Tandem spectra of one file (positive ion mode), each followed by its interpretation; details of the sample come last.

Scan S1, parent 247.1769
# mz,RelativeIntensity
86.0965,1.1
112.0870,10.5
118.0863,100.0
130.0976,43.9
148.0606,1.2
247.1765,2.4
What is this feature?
Formula candidates: C10H23N4O3+, score 0.56. The first would be C10H22N4O3 as [M+H]+. Assuming C10H23N4O3+: assigned ions: 130.0976 C5H12N3O+, 118.0863 C5H12NO2+, 112.0870 C5H10N3+. RT = 33 s

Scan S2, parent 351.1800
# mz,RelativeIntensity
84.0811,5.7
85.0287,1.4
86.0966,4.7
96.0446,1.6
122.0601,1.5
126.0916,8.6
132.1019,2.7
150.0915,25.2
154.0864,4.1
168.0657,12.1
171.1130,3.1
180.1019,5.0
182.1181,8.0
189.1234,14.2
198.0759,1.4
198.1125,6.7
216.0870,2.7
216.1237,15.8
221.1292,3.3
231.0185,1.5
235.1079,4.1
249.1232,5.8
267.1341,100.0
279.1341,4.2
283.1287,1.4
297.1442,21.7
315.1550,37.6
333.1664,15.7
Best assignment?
By mass alone: 150.0915 C9H12NO+, 126.0916 C7H12NO+, 84.0811 C5H10N+. RT = 35 s

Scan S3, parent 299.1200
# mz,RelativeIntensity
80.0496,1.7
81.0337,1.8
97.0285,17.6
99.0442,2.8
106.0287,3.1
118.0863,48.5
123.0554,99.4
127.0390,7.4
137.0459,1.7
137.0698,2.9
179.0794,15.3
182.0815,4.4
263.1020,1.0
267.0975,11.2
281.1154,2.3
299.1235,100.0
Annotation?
By mass alone: 127.0390 C6H7O3+, 123.0554 C6H7N2O+, 118.0863 C5H12NO2+, 97.0285 C5H5O2+. RT = 37 s

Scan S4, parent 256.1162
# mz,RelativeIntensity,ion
83.0106,3.6,C2H4NaO2+
84.0446,4.5,C4H6NO+
97.0285,40.4,C5H5O2+
98.0599,2.9,C5H8NO+
109.0286,3.2,C6H5O2+
114.0551,3.4,C5H8NO2+
116.0704,2.1,
126.0547,2.1,
127.0390,7.2,C6H7O3+
130.0500,7.7,C5H8NO3+
141.0397,20.4,
142.0484,10.5,C4H9NNaO3+
152.0817,4.1,
154.0496,2.9,C7H8NO3+
154.0842,5.1,C6H13NNaO2+
164.0818,4.7,
166.0849,5.2,C7H13NNaO2+ (C3H6O3 lost)
176.1048,4.1,C9H15NNaO+ (CH4O4 lost)
178.0975,2.0,
192.0654,6.0,
196.0945,60.9,C8H15NNaO3+ (C2H4O2 lost)
198.1116,2.2,
220.0912,3.9,
226.0705,3.1,
238.0713,10.1,
238.1198,32.7,
238.1440,1.9,
256.1150,100.0,C10H19NNaO5+ precursor
Best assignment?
Tentatively CC(C)CC(NC(C(=O)O)C(C)O)C(=O)O or a related isomer (C10H19NO5, [M+Na]+). Confidence 0.55. RT = 38 s.
Possible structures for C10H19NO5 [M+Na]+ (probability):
- CC(C)CC(NC(C(=O)O)C(C)O)C(=O)O 0.55
- CC(C)CC(NCC(O)CC(=O)O)C(=O)O (in silico) 0.04
- something else 0.41

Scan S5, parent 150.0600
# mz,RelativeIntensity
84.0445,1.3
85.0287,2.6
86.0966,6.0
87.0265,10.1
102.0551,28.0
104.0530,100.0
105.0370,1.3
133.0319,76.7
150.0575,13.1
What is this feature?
By mass alone: 102.0551 C4H8NO2+, 86.0966 C5H12N+. RT = 39 s

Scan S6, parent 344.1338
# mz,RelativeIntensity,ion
85.0288,4.2,C4H5O2+
86.0966,11.4,C5H12N+
97.0287,12.7,C5H5O2+
99.0441,3.4,
107.0492,6.2,C7H7O+
118.0861,7.6,C5H12NO2+
119.0494,7.6,C8H7O+
123.0443,8.9,C7H7O2+
127.0391,10.8,C6H7O3+
132.1021,10.1,C6H14NO2+
136.0760,22.2,C8H10NO+
143.0580,3.3,
144.0655,6.1,C6H10NO3+
147.0441,6.7,C9H7O2+
148.0758,22.9,C9H10NO+
156.0657,4.0,
160.0757,4.1,C10H10NO+
165.0549,34.5,C9H9O3+
182.0813,28.7,C9H12NO3+
194.0812,9.8,C10H12NO3+
214.0865,5.1,C13H12NO2+
260.0930,7.2,C14H14NO4+ (CH8O4 lost)
262.1075,6.4,C14H16NO4+ (CH6O4 lost)
280.1181,44.9,C14H18NO5+ (CH2O2 + H2O lost)
298.1281,5.6,C14H20NO6+ (CH2O2 lost)
308.1127,63.5,C15H18NO6+ (2 H2O lost)
326.1237,100.0,C15H20NO7+ (H2O lost)
344.1370,8.7,C15H22NO8+ precursor
What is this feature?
Likely N-Fructosyl tyrosine, O=C(O)C(Cc1ccc(O)cc1)NCC1(O)OC(CO)C(O)C1O or a close isomer (C15H21NO8, [M+H]+). Likely class: Carboxylic acids and derivatives. Confidence 0.86. RT = 41 s.
Possible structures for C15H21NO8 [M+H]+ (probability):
- N-Fructosyl tyrosine, O=C(O)C(Cc1ccc(O)cc1)NCC1(O)OC(CO)C(O)C1O 0.26
- N-(1-deoxy-fructopyranos-1-yl)-tyrosine betaine, O=C(O)C(Cc1ccc(O)cc1)NCC1(O)OCC(O)C(O)C1O 0.15
- O=C(O)C(Cc1ccc(O)cc1)NCC(=O)C(O)C(O)C(O)CO 0.03
- something else 0.56

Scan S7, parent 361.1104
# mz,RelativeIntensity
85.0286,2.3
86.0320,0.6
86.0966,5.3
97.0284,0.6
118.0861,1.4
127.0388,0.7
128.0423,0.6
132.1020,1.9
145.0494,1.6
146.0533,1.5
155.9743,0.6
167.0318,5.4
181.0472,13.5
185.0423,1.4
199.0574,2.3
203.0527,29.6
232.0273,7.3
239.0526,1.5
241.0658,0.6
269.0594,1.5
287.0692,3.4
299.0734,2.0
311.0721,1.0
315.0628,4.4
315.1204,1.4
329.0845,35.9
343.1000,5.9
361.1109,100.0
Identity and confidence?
Precursor loses H2O to 343.1000, CH4O to 329.0845, C6H12O6 to 181.0472. By mass alone: 132.1020 C6H14NO2+, 86.0966 C5H12N+, 85.0286 C4H5O2+. RT = 42 s

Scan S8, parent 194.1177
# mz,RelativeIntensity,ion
86.0966,0.7,
97.0286,1.2,
99.0442,1.4,
107.0492,4.2,C7H7O+ (C4H9NO lost)
124.0393,1.6,
127.0394,1.2,
128.1072,0.9,
135.0441,51.2,C8H7O2+ (C3H9N lost)
145.0494,1.6,
146.0708,1.3,
148.0759,6.4,C9H10NO+ (C2H6O lost)
159.0652,1.1,
176.0705,1.1,
194.1176,100.0,C11H16NO2+ precursor
Best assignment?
Tentatively (4-carboxyphenyl)methyl-trimethylazanium, C[N+](C)(C)Cc1ccc(C(=O)O)cc1 or a related isomer (C11H16NO2, [M]+). Confidence 0.51. RT = 43 s.
Possible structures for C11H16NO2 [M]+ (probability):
- (4-carboxyphenyl)methyl-trimethylazanium, C[N+](C)(C)Cc1ccc(C(=O)O)cc1 0.33
- (3-carboxyphenyl)methyl-trimethylazanium, C[N+](C)(C)Cc1cccc(C(=O)O)c1 0.06
- something else 0.61

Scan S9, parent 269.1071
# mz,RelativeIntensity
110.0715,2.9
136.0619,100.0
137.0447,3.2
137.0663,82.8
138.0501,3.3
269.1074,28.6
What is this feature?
Likely formula C10H13N5O4 ([M+H]+, ion C10H14N5O4+). The selected precursor is its M+1 isotope peak. Confidence 0.79. RT = 43 s

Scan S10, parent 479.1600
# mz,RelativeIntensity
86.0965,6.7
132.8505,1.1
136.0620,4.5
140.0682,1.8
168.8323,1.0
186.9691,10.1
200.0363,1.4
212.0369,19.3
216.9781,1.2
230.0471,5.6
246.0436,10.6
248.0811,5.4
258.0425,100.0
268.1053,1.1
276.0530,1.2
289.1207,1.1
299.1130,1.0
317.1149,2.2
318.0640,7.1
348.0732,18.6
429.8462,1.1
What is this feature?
By mass alone: 86.0965 C5H12N+. Formula candidates: C21H27N4O7S+, score 0.09. RT = 46 s

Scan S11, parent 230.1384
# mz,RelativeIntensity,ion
81.0336,1.2,
85.0285,2.2,C4H5O2+
86.0603,14.3,C4H8NO+
86.0966,16.4,C5H12N+
88.1122,2.2,C5H14N+
97.0286,7.5,C5H5O2+
98.0602,14.8,C5H8NO+
98.0965,14.9,C6H12N+
99.0443,1.9,C5H7O2+
100.0758,6.1,C5H10NO+
109.0285,2.8,C6H5O2+
110.0603,2.5,C6H8NO+
115.0391,1.1,
127.0393,2.6,C6H7O3+
128.1072,6.7,C7H14NO+
149.0711,3.6,
166.0478,2.2,
166.0980,2.0,
170.1178,5.5,C9H16NO2+ (C2H4O2 lost)
176.0707,1.9,
182.0813,8.4,C9H12NO3+ (C2H8O lost)
184.1083,29.7,
184.1325,1.1,
194.0814,25.5,
198.1126,2.0,C10H16NO3+ (CH4O lost)
212.0923,12.0,
212.1282,16.1,C11H18NO3+ (H2O lost)
230.1388,100.0,C11H20NO4+ precursor
What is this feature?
Ion formula probably C11H20NO4+. This scan alone may not settle the call. Confidence 0.84. RT = 46 s

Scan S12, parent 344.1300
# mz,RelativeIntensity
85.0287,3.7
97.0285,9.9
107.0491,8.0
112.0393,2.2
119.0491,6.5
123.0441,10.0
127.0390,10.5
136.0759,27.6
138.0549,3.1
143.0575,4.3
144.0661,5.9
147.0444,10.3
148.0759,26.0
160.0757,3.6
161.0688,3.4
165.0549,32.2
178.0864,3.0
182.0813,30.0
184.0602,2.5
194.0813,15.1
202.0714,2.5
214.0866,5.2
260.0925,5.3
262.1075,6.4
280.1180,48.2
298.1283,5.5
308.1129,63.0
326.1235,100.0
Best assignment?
By mass alone: 144.0661 C6H10NO3+, 136.0759 C8H10NO+, 127.0390 C6H7O3+, 123.0441 C7H7O2+, 97.0285 C5H5O2+. RT = 47 s

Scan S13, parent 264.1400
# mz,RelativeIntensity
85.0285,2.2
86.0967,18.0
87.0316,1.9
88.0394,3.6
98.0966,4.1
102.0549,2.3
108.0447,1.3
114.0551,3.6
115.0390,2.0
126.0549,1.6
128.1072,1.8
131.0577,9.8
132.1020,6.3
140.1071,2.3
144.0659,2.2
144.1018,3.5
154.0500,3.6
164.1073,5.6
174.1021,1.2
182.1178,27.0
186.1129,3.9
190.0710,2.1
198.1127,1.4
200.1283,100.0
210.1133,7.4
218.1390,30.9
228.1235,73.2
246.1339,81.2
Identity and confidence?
By mass alone: 164.1073 C10H14NO+, 86.0967 C5H12N+. RT = 50 s

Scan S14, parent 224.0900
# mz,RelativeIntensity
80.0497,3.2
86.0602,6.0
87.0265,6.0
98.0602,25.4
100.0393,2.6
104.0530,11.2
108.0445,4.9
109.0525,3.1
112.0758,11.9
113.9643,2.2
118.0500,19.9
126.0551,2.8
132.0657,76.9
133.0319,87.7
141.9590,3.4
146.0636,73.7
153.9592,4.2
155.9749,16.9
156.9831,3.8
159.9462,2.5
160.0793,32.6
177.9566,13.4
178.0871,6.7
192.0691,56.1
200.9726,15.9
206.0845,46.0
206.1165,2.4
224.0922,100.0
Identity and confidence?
Ion formula probably C11H14NO4+. Much of the strong signal is not assigned to this ion. RT = 51 s

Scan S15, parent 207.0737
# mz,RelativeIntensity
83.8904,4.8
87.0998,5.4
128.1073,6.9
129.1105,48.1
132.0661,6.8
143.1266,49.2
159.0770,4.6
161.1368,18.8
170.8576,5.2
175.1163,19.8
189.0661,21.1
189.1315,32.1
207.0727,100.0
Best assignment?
Ion formula C8H12N2NaO3+; adduct and structure open. This ion alone may not settle the call. Much of the strong signal is not assigned to this ion. RT = 58 s

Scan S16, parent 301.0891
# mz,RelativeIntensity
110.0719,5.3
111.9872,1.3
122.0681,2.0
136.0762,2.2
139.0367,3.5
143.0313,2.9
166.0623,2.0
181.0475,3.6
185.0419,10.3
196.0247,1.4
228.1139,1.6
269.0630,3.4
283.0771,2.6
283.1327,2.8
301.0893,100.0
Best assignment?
Precursor loses CH4O to 269.0630, C6H10O5 to 139.0367. RT = 63 s

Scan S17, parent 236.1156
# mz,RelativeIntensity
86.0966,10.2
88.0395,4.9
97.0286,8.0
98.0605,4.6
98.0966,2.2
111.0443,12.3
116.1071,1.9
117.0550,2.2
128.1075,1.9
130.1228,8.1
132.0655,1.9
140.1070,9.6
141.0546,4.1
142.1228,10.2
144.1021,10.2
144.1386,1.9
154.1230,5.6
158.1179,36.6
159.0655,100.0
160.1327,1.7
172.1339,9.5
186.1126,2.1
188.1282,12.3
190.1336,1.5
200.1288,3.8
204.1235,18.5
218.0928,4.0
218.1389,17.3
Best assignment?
By mass alone: 172.1339 C9H18NO2+, 158.1179 C8H16NO2+, 154.1230 C9H16NO+, 144.1021 C7H14NO2+, 142.1228 C8H16NO+, 140.1070 C8H14NO+, 130.1228 C7H16NO+, 86.0966 C5H12N+. RT = 68 s

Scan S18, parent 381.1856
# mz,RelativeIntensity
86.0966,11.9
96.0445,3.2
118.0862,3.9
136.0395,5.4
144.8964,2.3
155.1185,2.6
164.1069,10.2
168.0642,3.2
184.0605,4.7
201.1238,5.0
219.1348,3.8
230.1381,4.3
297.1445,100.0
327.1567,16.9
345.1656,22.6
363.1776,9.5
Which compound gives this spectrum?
Precursor loses 2 H2O to 345.1656. By mass alone: 86.0966 C5H12N+. Formula candidates: C15H29N2O9+, score 0.34. RT = 70 s

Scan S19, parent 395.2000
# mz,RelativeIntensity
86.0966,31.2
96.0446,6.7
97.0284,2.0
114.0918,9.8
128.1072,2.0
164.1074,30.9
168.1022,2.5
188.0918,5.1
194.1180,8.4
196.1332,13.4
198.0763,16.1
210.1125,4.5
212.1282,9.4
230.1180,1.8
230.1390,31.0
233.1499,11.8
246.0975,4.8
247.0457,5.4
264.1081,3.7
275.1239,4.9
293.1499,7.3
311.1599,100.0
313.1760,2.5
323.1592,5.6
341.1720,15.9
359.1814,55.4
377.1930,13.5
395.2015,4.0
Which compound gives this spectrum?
By mass alone: 164.1074 C10H14NO+, 114.0918 C6H12NO+, 96.0446 C5H6NO+, 86.0966 C5H12N+. RT = 72 s

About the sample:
Instrument: Q-Exactive
Preparation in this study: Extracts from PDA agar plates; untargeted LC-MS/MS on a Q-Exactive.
Sample metadata: run type: medium control; medium: PDA agar
Dataset: Fusarium - Serratia Interaction
